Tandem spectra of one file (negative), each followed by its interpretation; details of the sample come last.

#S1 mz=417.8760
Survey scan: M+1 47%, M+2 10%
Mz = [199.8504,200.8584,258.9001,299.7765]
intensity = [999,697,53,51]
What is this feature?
Likely inorganic or metal-containing ion. Elutes at 2322 s. CE 21.5.

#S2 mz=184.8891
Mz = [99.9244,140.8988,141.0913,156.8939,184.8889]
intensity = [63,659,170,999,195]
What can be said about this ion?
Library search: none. Formula: undetermined. Mass differences fit CO to 156.8939, CO2 to 140.8988. Elutes at 2322 s. CE 21.5.

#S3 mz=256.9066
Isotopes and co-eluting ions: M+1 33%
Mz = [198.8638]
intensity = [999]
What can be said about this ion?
Likely inorganic or metal-containing ion. This scan alone may not settle the call. Elutes at 2322 s. CE 21.5.

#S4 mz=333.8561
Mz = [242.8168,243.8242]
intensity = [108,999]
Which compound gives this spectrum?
Likely inorganic or metal-containing ion. This scan alone may not settle the call. Elutes at 2322 s. CE 21.5.

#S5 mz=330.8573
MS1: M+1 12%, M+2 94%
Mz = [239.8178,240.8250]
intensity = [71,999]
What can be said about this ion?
Likely inorganic or metal-containing ion. This scan alone may not settle the call. Elutes at 2322 s. CE 21.5.

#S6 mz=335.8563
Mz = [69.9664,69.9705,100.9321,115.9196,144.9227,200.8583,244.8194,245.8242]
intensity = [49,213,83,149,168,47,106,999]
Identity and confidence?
Likely inorganic or metal-containing ion. The spectrum may be mixed. Elutes at 2322 s. CE 21.5.

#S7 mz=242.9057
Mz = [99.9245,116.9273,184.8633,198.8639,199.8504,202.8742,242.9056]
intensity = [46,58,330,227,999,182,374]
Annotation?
Likely inorganic or metal-containing ion. Elutes at 2322 s. CE 21.5.

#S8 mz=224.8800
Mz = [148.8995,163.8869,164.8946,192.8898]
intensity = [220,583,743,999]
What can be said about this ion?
Likely inorganic or metal-containing ion. Elutes at 2323 s. CE 21.5.

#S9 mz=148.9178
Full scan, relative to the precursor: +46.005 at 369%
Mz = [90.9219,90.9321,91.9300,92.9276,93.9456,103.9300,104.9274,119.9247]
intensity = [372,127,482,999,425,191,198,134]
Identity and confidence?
Likely inorganic or metal-containing ion. Elutes at 2323 s. CE 21.5.

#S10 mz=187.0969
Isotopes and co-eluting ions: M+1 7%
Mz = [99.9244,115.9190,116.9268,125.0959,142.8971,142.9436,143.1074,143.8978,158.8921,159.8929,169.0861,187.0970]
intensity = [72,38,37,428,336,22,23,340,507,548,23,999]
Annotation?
Likely inorganic or metal-containing ion. This scan alone may not settle the call. Elutes at 2323 s. CE 21.5.

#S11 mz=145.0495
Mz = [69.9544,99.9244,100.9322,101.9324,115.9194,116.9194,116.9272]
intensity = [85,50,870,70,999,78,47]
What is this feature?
Likely inorganic or metal-containing ion. The spectrum may be mixed. Elutes at 2323 s. CE 21.5.

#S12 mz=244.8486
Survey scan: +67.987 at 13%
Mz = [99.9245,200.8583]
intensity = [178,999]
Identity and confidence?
Likely inorganic or metal-containing ion. This scan alone may not settle the call. Elutes at 2323 s. CE 21.5.

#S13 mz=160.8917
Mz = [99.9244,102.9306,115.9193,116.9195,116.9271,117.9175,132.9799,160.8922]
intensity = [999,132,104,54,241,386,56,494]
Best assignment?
Likely inorganic or metal-containing ion. The spectrum may be mixed. Elutes at 2323 s. CE 21.5.

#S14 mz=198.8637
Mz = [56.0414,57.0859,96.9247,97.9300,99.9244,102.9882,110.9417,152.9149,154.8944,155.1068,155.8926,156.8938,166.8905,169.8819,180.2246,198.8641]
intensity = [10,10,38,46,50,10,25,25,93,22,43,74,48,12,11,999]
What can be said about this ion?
Likely inorganic or metal-containing ion. The spectrum may be mixed. Elutes at 2323 s. CE 21.5.

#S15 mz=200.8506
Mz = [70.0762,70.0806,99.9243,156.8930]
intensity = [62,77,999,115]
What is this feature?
Likely inorganic or metal-containing ion. This scan alone may not settle the call. The spectrum may be mixed. Elutes at 2323 s. CE 21.5.

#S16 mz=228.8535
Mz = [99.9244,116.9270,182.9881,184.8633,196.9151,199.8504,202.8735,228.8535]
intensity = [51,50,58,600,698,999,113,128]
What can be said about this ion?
Likely inorganic or metal-containing ion. The spectrum may be mixed. Elutes at 2323 s. CE 21.5.

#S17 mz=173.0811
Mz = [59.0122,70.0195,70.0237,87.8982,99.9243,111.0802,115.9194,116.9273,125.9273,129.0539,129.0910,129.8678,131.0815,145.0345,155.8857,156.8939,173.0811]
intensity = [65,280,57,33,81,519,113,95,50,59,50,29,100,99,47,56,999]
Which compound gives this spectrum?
Likely inorganic or metal-containing ion. This scan alone may not settle the call. Elutes at 2324 s. CE 21.5.

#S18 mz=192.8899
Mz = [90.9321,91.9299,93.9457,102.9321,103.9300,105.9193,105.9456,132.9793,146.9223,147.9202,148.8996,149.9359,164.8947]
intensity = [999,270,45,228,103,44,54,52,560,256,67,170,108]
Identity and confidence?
Likely inorganic or metal-containing ion. The spectrum may be mixed. Elutes at 2324 s. CE 21.5.

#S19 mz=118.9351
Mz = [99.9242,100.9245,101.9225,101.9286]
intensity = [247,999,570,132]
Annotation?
Likely inorganic or metal-containing ion. This scan alone may not settle the call. The spectrum may be mixed. Elutes at 2324 s. CE 21.5.

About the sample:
Source: Solanum lycopersicum
Mass spectrometer: Thermo Q Exactive Plus Orbitrap
Extract: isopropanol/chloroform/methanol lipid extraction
Strain: Moneymaker
Treatment: control (no waterlogging)
Method: C30 reversed phase, negative mode
Material: roots
This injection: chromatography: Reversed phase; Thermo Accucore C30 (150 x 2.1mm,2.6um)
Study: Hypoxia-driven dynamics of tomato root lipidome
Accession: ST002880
